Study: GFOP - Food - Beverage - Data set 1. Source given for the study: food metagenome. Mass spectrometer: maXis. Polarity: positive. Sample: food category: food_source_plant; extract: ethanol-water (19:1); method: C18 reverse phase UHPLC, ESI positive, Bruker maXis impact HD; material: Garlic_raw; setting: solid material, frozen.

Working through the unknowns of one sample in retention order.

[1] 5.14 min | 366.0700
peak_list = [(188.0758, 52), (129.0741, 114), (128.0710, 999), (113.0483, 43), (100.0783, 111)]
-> Formula: undetermined. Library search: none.

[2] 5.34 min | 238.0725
peak_list = [(166.0487, 56), (165.0590, 63), (164.0536, 999, "C9H10NS+"), (150.0360, 164), (135.0694, 101), (132.0811, 49, "C9H10N+"), (131.0745, 56)]
-> Ion C12H16NS2+, likely [M+H]+ of C12H15NS2; structure open.

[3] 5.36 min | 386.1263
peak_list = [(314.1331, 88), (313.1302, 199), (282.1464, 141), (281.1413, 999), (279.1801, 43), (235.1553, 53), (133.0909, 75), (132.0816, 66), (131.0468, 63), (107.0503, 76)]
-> By mass alone: 132.0816 C9H10N+, 107.0503 C7H7O+. Formula: undetermined. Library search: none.

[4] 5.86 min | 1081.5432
peak_list = [(597.3935, 41), (596.3904, 222), (595.3846, 645, "C33H55O9+"), (435.3424, 60), (434.3374, 213), (433.3327, 999, "C27H45O4+"), (433.2584, 62), (416.3226, 66), (415.3257, 130, "C27H43O3+"), (398.3145, 69), (397.3125, 99, "C27H41O2+"), (325.1156, 112, "C12H21O10+"), (289.2157, 165), (272.2127, 58), (271.2069, 350, "C19H27O+"), (163.0611, 284, "C6H11O5+"), (145.0490, 115)]
-> Tentatively CC(CCC1(O)OC2CC3C4CCC5CC(OC6OC(CO)C(OC7OC(CO)C(O)C(O)C7OC7OC(CO)C(O)C(O)C7O)C(O)C6O)C(O)CC5(C)C4CCC3(C)C2C1C)COC1OC(CO)C(O)C(O)C1O or a related isomer (C51H86O25, [M+H-H2O]+). Likely class: Steroids and steroid derivatives.

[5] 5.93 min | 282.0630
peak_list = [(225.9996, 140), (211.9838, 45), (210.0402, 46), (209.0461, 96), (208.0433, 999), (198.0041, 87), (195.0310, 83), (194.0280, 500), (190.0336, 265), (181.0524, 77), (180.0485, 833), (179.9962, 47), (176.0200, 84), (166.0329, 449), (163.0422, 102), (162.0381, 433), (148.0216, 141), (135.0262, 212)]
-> Mass differences fit C4H8 to 225.9996. Ranked ion formulas (unconfirmed): C13H16NO2S2+ 0.52. If right, neutral C13H15NO2S2, [M+H]+. If C13H16NO2S2+: peaks explained: 225.9996 C9H8NO2S2+, 211.9838 C8H6NO2S2+, 208.0433 C10H10NO2S+, 198.0041 C8H8NOS2+, 194.0280 C9H8NO2S+, 190.0336 C10H8NOS+, 180.0485 C9H10NOS+, 176.0200 C6H10NOS2+, 166.0329 C8H8NOS+, 162.0381 C9H8NS+, 148.0216 C8H6NS+, 135.0262 C8H7S+. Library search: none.

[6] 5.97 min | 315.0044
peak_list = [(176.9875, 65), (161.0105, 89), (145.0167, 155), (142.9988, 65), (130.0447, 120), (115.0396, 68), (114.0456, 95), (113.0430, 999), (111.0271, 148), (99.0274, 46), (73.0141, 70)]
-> By mass alone: 142.9988 C5H3O5+, 115.0396 C5H7O3+. Formula: undetermined. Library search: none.

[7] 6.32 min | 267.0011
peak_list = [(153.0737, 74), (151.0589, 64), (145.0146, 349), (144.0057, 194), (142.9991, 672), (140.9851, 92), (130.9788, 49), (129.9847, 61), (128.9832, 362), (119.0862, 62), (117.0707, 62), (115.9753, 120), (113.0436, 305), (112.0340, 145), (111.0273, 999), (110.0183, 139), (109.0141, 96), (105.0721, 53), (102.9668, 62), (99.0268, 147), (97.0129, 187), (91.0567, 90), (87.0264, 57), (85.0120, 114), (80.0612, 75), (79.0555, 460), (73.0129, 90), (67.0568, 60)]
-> By mass alone: 142.9991 C5H3O5+. Formula: undetermined. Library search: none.

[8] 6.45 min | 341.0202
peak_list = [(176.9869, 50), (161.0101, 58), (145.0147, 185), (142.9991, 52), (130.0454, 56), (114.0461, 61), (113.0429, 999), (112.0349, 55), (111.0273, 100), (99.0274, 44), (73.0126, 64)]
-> By mass alone: 142.9991 C5H3O5+. Ranked ion formulas (unconfirmed): C11H9N4O7S+ 0.22. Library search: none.

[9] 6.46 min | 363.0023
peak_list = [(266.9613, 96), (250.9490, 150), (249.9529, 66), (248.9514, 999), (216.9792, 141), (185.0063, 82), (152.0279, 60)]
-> Reads as inorganic or metal-containing ion.

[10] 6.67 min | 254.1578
peak_list = [(254.1571, 177, "C14H24NOS+ (precursor)"), (155.0749, 54), (154.0694, 999, "C8H12NS+"), (141.0599, 220), (126.0383, 46, "C6H8NS+")]
-> Ion C14H24NOS+, likely [M+H]+ of C14H23NOS; structure open.

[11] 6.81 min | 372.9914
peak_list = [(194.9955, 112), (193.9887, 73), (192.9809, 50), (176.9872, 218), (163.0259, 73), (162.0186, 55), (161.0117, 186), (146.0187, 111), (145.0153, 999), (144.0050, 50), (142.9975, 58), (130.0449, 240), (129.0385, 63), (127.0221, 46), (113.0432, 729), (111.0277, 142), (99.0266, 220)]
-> By mass alone: 142.9975 C5H3O5+. Ranked ion formulas (unconfirmed): C11H9N4O7S2+ 0.23. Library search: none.

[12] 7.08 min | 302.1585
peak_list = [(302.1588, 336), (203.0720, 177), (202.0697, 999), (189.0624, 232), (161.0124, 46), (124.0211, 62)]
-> Ranked ion formulas (unconfirmed): C18H24NOS+ 0.53. If right, neutral C18H23NOS, [M+H]+. If C18H24NOS+: fragments: 202.0697 C12H12NS+, 124.0211 C6H6NS+. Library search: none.

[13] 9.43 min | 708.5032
peak_list = [(708.5026, 999, "C40H71NO7P+ (precursor)"), (482.3134, 11), (292.2276, 11, "C18H30NO2+")]
-> A weak lead: LPC 32:6, C40H70NO7P, [M+H]+. A better scan would help confirm this.

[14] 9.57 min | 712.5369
peak_list = [(694.5324, 56, "C40H72NO8+"), (533.4921, 60, "C35H65O3+"), (532.4745, 280, "C34H62NO3+"), (516.4691, 83, "C30H62NO5+"), (514.4628, 130, "C34H60NO2+"), (279.2606, 56), (278.2473, 192), (272.2598, 86, "C16H34NO2+"), (262.2532, 96, "C18H32N+"), (261.2403, 176), (260.2385, 999, "C18H30N+"), (250.2568, 52), (249.2426, 60), (248.2412, 153), (231.2130, 146, "C17H27+")]
-> A weak lead: HexCer 34:3;O3, C40H73NO9, [M+H]+.

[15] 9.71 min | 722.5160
peak_list = [(722.5179, 999, "C39H73NNaO9+ (precursor)"), (601.5131, 16, "C38H67NO4+•"), (599.4971, 16, "C38H65NO4+•"), (599.4355, 14, "C37H59O6+"), (598.4907, 13, "C38H64NO4+"), (597.4796, 29), (596.4762, 15, "C31H66NO9+"), (595.4675, 38), (578.5230, 18), (577.5370, 13), (575.5040, 16), (482.3128, 12), (148.9966, 32)]
-> Likely the lipid HexCer 33:2;O3 (C39H73NO9, [M+Na]+). This ion alone may not settle the call.
